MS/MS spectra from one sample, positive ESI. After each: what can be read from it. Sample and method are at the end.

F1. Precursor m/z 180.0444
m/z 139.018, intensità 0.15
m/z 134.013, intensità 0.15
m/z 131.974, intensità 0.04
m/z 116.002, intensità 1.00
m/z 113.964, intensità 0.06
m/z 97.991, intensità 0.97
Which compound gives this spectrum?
Reads as calcium adduct ion (CaC6H10N3O+). Estimated probability 0.79. RT = 9.5 min

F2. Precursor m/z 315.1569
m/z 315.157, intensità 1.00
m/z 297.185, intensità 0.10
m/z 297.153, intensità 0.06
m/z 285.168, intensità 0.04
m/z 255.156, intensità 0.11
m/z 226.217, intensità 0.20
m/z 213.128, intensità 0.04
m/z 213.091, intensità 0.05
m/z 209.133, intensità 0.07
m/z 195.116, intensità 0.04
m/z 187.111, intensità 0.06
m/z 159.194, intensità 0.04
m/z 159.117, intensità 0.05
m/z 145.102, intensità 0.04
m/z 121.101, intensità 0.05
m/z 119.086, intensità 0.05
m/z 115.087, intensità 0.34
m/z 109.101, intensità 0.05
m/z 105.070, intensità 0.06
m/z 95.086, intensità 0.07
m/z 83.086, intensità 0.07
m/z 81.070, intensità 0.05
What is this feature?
Ion formula probably C17H24NaO4+. RT = 9.5 min

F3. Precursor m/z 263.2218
m/z 151.097, intensità 0.28 <C6H15O4+ (piece *OCCOCCOCCO)>
m/z 133.086, intensità 0.19
m/z 130.087, intensità 0.02
m/z 107.070, intensità 0.06 <C4H11O3+ (piece *OCCOCCO)>
m/z 89.060, intensità 1.00
What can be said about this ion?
Likely 2-[2-(2-octoxyethoxy)ethoxy]ethanol, CCCCCCCCOCCOCCOCCO (C14H30O4, [M+H]+). Estimated probability 0.77. RT = 9.5 min.
Structure candidates for C14H30O4 [M+H]+, most likely first: 2-[2-(2-octoxyethoxy)ethoxy]ethanol, CCCCCCCCOCCOCCOCCO: 0.77 | 2-[2-[2-(2-ethylhexoxy)ethoxy]ethoxy]ethanol, CCCCC(CC)COCCOCCOCCO: 0.03 | none of these: 0.20

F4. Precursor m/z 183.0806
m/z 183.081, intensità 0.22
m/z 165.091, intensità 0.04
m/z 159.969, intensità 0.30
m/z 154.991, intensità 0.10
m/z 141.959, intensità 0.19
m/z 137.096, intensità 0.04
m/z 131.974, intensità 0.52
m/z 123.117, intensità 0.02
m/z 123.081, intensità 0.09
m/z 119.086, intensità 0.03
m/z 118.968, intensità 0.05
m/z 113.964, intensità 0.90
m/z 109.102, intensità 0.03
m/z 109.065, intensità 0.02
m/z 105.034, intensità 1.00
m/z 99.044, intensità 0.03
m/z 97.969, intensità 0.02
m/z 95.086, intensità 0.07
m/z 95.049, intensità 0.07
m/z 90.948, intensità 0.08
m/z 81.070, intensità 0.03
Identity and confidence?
Likely Benzophenone, O=C(c1ccccc1)c1ccccc1 (C13H10O, [M+H]+). Some main peaks are unassigned, so the spectrum may be mixed. RT = 9.6 min

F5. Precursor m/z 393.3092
m/z 393.309, intensità 1.00 <precursor>
m/z 349.318, intensità 0.01
m/z 335.304, intensità 0.51 <C19H40N2NaO+ (C2H2O2 lost)>
m/z 324.112, intensità 0.01
m/z 290.246, intensità 0.42 <C17H33NNaO+ (C4H9NO2 lost)>
m/z 282.021, intensità 0.01
m/z 268.264, intensità 0.27 <C17H34NO+ (C4H8NNaO2 lost)>
m/z 159.117, intensità 0.02
m/z 150.027, intensità 0.02
m/z 149.024, intensità 0.02
m/z 126.053, intensità 0.43 <C4H9NNaO2+>
m/z 123.080, intensità 0.02
m/z 121.101, intensità 0.01
m/z 109.101, intensità 0.02 <C8H13+>
m/z 103.858, intensità 0.01
m/z 95.085, intensità 0.01
Best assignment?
Likely Myristamidopropyl betaine, CCCCCCCCCCCCCC(=O)NCCC[N+](C)(C)CC(=O)[O-] or a close isomer (C21H42N2O3, [M+Na]+). Class: Carboxylic acids and derivatives. Estimated probability 0.74. RT = 9.7 min.
Structure candidates for C21H42N2O3 [M+Na]+, most likely first: Myristamidopropyl betaine, CCCCCCCCCCCCCC(=O)NCCC[N+](C)(C)CC(=O)[O-]: 0.74 | none of these: 0.26

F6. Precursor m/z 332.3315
m/z 332.332, intensità 1.00 <precursor>
m/z 240.269, intensità 0.27 <C16H34N+ (C7H8 lost)>
m/z 91.054, intensità 0.44 <C7H7+>
Identity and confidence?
[M]+ of C23H42N: Benzyl-dimethyl-tetradecylammonium, CCCCCCCCCCCCCC[N+](C)(C)Cc1ccccc1, or an isomer much like it. Class: Benzene and substituted derivatives. Estimated probability 0.97. RT = 9.7 min.
Structure candidates for C23H42N [M]+, most likely first: Benzyl-dimethyl-tetradecylammonium, CCCCCCCCCCCCCC[N+](C)(C)Cc1ccccc1: 0.97 | none of these: 0.03

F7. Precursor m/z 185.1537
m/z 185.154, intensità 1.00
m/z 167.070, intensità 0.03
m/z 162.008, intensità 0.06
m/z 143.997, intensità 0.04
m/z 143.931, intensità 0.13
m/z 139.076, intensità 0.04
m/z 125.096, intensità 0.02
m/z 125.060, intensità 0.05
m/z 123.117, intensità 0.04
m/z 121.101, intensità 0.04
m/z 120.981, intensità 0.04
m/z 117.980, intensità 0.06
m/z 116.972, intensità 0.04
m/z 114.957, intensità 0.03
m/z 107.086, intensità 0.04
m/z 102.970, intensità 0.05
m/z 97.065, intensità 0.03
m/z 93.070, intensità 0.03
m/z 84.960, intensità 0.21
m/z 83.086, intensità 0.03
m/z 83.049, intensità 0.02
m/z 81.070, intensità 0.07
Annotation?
Ion C11H21O2+, likely [M+H]+ of C11H20O2; structure open. RT = 9.7 min

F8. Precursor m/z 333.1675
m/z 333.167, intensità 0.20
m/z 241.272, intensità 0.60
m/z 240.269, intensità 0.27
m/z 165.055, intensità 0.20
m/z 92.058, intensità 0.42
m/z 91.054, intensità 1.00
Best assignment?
The ion is C17H26NaO5+. This ion alone may not settle the call. RT = 9.8 min

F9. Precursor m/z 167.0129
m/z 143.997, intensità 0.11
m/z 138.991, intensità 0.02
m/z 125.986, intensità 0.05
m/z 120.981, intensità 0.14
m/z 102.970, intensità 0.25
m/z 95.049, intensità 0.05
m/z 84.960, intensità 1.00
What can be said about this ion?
Reads as inorganic or metal-containing ion. Estimated probability 0.80. RT = 9.8 min

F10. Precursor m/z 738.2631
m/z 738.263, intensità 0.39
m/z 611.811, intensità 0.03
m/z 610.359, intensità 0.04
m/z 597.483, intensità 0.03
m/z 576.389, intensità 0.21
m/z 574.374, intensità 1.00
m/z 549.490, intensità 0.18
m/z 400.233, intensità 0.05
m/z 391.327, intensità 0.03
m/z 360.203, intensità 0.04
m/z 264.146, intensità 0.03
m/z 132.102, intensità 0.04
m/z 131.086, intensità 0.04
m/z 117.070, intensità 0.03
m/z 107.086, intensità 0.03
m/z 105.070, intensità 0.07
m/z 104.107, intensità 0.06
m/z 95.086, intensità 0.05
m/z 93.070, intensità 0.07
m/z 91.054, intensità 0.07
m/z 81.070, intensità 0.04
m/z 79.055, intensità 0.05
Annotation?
By mass alone: 105.070 C8H9+, 104.107 C5H14NO+, 95.086 C7H11+, 93.070 C7H9+, 91.054 C7H7+, 79.055 C6H7+. No confident formula. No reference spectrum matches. RT = 9.8 min

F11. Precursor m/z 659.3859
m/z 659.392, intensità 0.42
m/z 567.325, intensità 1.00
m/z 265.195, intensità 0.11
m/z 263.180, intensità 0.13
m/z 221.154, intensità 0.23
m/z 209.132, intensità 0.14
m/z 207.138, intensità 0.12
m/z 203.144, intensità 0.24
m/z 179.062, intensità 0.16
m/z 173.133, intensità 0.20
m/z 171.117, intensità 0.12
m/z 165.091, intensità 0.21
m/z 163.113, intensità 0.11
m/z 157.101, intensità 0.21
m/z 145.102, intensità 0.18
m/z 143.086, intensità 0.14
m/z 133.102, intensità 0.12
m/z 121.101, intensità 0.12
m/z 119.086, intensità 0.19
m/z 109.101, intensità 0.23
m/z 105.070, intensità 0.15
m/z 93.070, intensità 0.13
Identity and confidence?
By mass alone: 173.133 C13H17+, 171.117 C13H15+, 165.091 C10H13O2+, 157.101 C12H13+, 145.102 C11H13+, 143.086 C11H11+, 133.102 C10H13+, 121.101 C9H13+, 119.086 C9H11+, 109.101 C8H13+, 105.070 C8H9+, 93.070 C7H9+. Candidate ion formulas, none certain: C41H56O5P+ 0.19. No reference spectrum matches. RT = 9.9 min

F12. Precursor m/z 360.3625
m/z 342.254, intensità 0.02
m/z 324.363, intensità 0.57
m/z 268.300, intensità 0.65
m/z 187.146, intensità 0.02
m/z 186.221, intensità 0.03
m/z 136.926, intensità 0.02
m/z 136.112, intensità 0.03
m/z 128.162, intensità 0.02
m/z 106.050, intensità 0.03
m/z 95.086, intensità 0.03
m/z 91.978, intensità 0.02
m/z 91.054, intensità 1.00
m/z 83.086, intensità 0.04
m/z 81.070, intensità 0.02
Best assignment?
Candidate ion formulas, none certain: C25H46N+ 0.89. If C25H46N+: peaks explained: 268.300 C18H38N+, 91.054 C7H7+. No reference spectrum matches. RT = 10.0 min

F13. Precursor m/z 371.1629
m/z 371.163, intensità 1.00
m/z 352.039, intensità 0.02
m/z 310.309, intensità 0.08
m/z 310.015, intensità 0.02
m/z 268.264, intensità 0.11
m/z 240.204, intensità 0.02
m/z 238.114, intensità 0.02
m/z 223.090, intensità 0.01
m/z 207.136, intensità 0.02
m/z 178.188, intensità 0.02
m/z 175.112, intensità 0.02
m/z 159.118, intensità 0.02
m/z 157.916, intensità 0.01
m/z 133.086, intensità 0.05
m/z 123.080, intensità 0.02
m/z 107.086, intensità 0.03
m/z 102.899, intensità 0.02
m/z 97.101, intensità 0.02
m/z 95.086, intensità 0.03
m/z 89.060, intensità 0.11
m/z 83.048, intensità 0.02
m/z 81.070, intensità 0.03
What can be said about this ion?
By mass alone: 133.086 C6H13O3+, 107.086 C8H11+, 97.101 C7H13+, 95.086 C7H11+, 89.060 C4H9O2+, 81.070 C6H9+. No confident formula. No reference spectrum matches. RT = 10.1 min

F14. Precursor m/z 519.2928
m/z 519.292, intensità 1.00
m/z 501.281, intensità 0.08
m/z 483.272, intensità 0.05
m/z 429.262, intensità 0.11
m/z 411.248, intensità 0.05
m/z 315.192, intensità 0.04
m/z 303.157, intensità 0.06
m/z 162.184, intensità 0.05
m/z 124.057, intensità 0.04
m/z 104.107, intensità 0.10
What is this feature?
Ion formula probably C27H44NaO8+. RT = 10.3 min

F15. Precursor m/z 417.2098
m/z 417.211, intensità 1.00 <precursor>
m/z 387.199, intensità 0.33 <C17H32NaO8+ (CH2O lost)>
m/z 361.160, intensità 0.05
m/z 357.188, intensità 0.11 <C16H30NaO7+ (C2H4O2 lost)>
m/z 327.178, intensità 0.38 <C15H28NaO6+ (C3H6O3 lost)>
m/z 320.289, intensità 0.10
m/z 315.155, intensità 0.02
m/z 284.265, intensità 0.02
m/z 215.052, intensità 0.06 <C7H12NaO6+>
m/z 185.154, intensità 0.08 <C11H21O2+>
m/z 155.144, intensità 0.02 <C10H19O+>
m/z 152.100, intensità 0.04
m/z 151.096, intensità 0.09 <C6H15O4+>
m/z 134.089, intensità 0.02
m/z 133.086, intensità 0.04 <C6H13O3+>
m/z 123.117, intensità 0.02 <C9H15+>
m/z 123.081, intensità 0.02 <C8H11O+>
m/z 95.086, intensità 0.02 <C7H11+>
m/z 90.063, intensità 0.03
m/z 89.060, intensità 0.12 <C4H9O2+>
m/z 83.086, intensità 0.04 <C6H11+>
m/z 81.070, intensità 0.03 <C6H9+>
Which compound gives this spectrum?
Ion C18H34NaO9+, likely [M+Na]+ of C18H34O9; structure open. This ion alone may not settle the call. Estimated probability 0.88. RT = 10.4 min

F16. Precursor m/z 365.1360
m/z 365.136, intensità 1.00 <precursor>
m/z 243.100, intensità 0.04 <C13H16NaO3+ (C7H6O2 lost)>
m/z 144.110, intensità 0.18
m/z 143.107, intensità 0.23 <C8H15O2+>
m/z 85.065, intensità 0.01
What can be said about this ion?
Ion C20H22NaO5+, likely [M+Na]+ of C20H22O5; structure open. This scan alone may not settle the call. Estimated probability 0.84. RT = 10.5 min

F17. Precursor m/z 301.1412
m/z 301.141, intensità 1.00 <precursor>
m/z 284.179, intensità 0.17
m/z 283.205, intensità 0.06
m/z 283.173, intensità 0.06
m/z 241.159, intensità 0.06
m/z 240.233, intensità 0.08
m/z 229.127, intensità 0.05
m/z 194.205, intensità 0.06
m/z 181.102, intensità 0.06 <C14H13+ (C2H9NaO4 lost)>
m/z 145.101, intensità 0.06 <C11H13+ (C5H9NaO4 lost)>
m/z 143.086, intensità 0.07 <C11H11+ (C5H11NaO4 lost)>
m/z 133.086, intensità 0.10
m/z 131.086, intensità 0.07 <C10H11+ (C6H11NaO4 lost)>
m/z 121.101, intensità 0.06 <C9H13+ (C7H9NaO4 lost)>
m/z 119.086, intensità 0.07 <C9H11+ (C7H11NaO4 lost)>
m/z 107.086, intensità 0.06 <C8H11+ (C8H11NaO4 lost)>
m/z 105.070, intensità 0.06 <C8H9+ (C8H13NaO4 lost)>
m/z 95.086, intensità 0.09 <C7H11+>
m/z 93.071, intensità 0.06 <C7H9+>
m/z 90.063, intensità 0.12
m/z 89.060, intensità 0.16
m/z 81.070, intensità 0.06 <C6H9+>
Identity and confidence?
Ion formula probably C16H22NaO4+. This scan alone may not settle the call. Estimated probability 0.81. RT = 10.6 min

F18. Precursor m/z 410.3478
m/z 393.322, intensità 0.32 <C21H45O6+ (NH3 lost)>
m/z 287.259, intensità 0.03
m/z 243.232, intensità 0.05
m/z 239.149, intensità 0.25 <C10H23O6+ (C11H25N lost)>
m/z 195.123, intensità 0.04 <C8H19O5+>
m/z 177.112, intensità 0.11
m/z 155.180, intensità 0.03
m/z 151.097, intensità 0.05 <C6H15O4+>
m/z 133.086, intensità 0.53
m/z 117.091, intensità 0.02
m/z 107.070, intensità 0.04
m/z 99.117, intensità 0.03
m/z 97.101, intensità 0.04 <C7H13+>
m/z 89.060, intensità 1.00
m/z 85.101, intensità 0.18 <C6H13+>
m/z 83.086, intensità 0.02
Which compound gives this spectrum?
[M+NH4]+ of C21H44O6; a weak lead is 2-[2-[2-[2-(2-undecoxyethoxy)ethoxy]ethoxy]ethoxy]ethanol, CCCCCCCCCCCOCCOCCOCCOCCOCCO or something close to it. Class: Organooxygen compounds. Estimated probability 0.66. RT = 10.7 min.
Structure candidates for C21H44O6 [M+NH4]+, most likely first: 2-[2-[2-[2-(2-undecoxyethoxy)ethoxy]ethoxy]ethoxy]ethanol, CCCCCCCCCCCOCCOCCOCCOCCOCCO: 0.66 | CC(C)CCCCCCCCOCCOCCOCCOCCOCCO: 0.05 | none of these: 0.29

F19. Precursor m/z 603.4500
m/z 542.396, intensità 0.04
m/z 462.431, intensità 1.00 <C30H56NO2+ (C2H8NO4P lost)>
m/z 444.420, intensità 0.86 <C30H54NO+ (C2H10NO5P lost)>
m/z 278.248, intensità 0.03
m/z 262.253, intensità 0.68 <C18H32N+>
m/z 237.113, intensità 0.05
m/z 224.201, intensità 0.32 <C14H26NO+>
m/z 209.117, intensità 0.04
m/z 200.201, intensità 0.04
m/z 133.101, intensità 0.05 <C10H13+>
m/z 121.101, intensità 0.03
m/z 119.086, intensità 0.07 <C9H11+>
m/z 109.101, intensità 0.06 <C8H13+>
m/z 97.101, intensità 0.09 <C7H13+>
m/z 96.081, intensità 0.04
m/z 95.086, intensità 0.13 <C7H11+>
m/z 94.065, intensità 0.05 <C6H8N+>
m/z 93.070, intensità 0.05 <C7H9+>
m/z 91.054, intensità 0.06 <C7H7+>
m/z 83.086, intensità 0.08 <C6H11+>
m/z 81.070, intensità 0.11 <C6H9+>
m/z 79.055, intensità 0.10 <C6H7+>
Which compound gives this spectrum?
A weak lead: PE-Cer 30:2;O2, C32H63N2O6P, [M+H]+. Estimated probability 0.57. RT = 10.8 min

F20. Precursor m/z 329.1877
m/z 329.186, intensità 0.25 <precursor>
m/z 311.202, intensità 0.03
m/z 269.191, intensità 0.02
m/z 268.264, intensità 0.04
m/z 255.121, intensità 0.04
m/z 227.144, intensità 0.02
m/z 203.047, intensità 1.00 <C8H12O4P+ (C9H18 lost)>
m/z 187.112, intensità 0.17
m/z 185.081, intensità 0.05
m/z 157.013, intensità 0.09
m/z 139.002, intensità 0.04
m/z 129.018, intensità 0.18
m/z 97.013, intensità 0.04
m/z 95.016, intensità 0.05
m/z 85.101, intensità 0.10 <C6H13+>
m/z 83.086, intensità 0.03
m/z 81.070, intensità 0.02
Best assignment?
Ion formula probably C17H30O4P+. Estimated probability 0.61. RT = 10.8 min.
Structure candidates for C17H29O4P [M+H]+, most likely first: CCCCCCCCCc1ccc(OP(=O)(OC)OC)cc1 (in silico): 0.15 | none of these: 0.85

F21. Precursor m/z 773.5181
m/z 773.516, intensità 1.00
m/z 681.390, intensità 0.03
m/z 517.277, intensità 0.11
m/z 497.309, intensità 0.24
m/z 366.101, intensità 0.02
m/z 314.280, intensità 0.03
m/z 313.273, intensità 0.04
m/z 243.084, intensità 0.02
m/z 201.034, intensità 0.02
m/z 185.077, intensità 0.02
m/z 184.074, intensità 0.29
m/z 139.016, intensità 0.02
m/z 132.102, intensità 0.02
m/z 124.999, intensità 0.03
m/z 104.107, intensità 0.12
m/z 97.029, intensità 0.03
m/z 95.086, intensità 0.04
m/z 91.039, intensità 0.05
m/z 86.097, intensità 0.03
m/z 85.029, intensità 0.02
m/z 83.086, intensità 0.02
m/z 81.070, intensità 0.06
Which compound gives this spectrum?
By mass alone: 132.102 C6H14NO2+, 104.107 C5H14NO+, 97.029 C5H5O2+, 95.086 C7H11+, 91.039 C3H7O3+, 86.097 C5H12N+, 85.029 C4H5O2+, 83.086 C6H11+, 81.070 C6H9+. No confident formula. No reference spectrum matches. RT = 10.8 min

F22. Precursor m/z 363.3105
m/z 348.054, intensità 0.03
m/z 251.047, intensità 0.89
m/z 233.036, intensità 0.05
m/z 195.123, intensità 0.20 <C8H19O5+ (C12H24 lost)>
m/z 177.113, intensità 0.05
m/z 158.964, intensità 0.02
m/z 153.070, intensità 0.05
m/z 151.097, intensità 0.06 <C6H15O4+>
m/z 149.024, intensità 0.02
m/z 133.086, intensità 0.38
m/z 130.086, intensità 0.03
m/z 109.101, intensità 0.03
m/z 107.070, intensità 0.08 <C4H11O3+>
m/z 97.101, intensità 0.03
m/z 95.049, intensità 0.05 <C6H7O+>
m/z 90.977, intensità 0.05
m/z 89.060, intensità 1.00
m/z 85.101, intensità 0.16 <C6H13+>
Which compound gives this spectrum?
[M+H]+ of C20H42O5; a weak lead is 3,6,9,12-Tetraoxatetracosan-1-ol, CCCCCCCCCCCCOCCOCCOCCOCCO or something close to it. Class: Organooxygen compounds. Estimated probability 0.69. RT = 10.9 min.
Structure candidates for C20H42O5 [M+H]+, most likely first: 3,6,9,12-Tetraoxatetracosan-1-ol, CCCCCCCCCCCCOCCOCCOCCOCCO: 0.69 | 2-[2-[2-[2-(3-methylundecoxy)ethoxy]ethoxy]ethoxy]ethanol, CCCCCCCCC(C)CCOCCOCCOCCOCCO: 0.04 | none of these: 0.27

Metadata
Source given for the study: environmental samples
Mass spectrometer: Q Exactive
Study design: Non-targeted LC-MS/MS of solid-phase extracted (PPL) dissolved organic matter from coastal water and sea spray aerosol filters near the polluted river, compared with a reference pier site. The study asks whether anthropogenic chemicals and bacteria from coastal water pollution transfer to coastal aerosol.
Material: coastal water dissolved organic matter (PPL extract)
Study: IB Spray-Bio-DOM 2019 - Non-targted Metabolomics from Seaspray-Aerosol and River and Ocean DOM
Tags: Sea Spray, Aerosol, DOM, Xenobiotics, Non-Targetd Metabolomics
